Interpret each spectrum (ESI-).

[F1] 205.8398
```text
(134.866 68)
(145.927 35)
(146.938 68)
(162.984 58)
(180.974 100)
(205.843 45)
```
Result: Reads as inorganic or metal-containing ion.

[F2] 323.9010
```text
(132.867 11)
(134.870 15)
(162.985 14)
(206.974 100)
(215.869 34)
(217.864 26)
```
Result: Reads as inorganic or metal-containing ion.

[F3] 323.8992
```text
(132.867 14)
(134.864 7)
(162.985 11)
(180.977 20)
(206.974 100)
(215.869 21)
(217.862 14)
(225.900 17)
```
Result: Reads as inorganic or metal-containing ion.

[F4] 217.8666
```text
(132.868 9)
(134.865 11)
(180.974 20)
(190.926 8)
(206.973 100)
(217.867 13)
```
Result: Reads as inorganic or metal-containing ion.

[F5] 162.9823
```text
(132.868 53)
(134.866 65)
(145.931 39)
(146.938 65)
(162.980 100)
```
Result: Reads as inorganic or metal-containing ion.

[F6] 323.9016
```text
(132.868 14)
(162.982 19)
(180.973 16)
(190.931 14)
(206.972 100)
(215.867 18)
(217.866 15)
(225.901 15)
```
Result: Reads as inorganic or metal-containing ion.

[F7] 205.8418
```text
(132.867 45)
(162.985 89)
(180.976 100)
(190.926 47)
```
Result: Reads as inorganic or metal-containing ion.

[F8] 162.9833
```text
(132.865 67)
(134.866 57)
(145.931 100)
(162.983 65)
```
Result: Reads as inorganic or metal-containing ion.
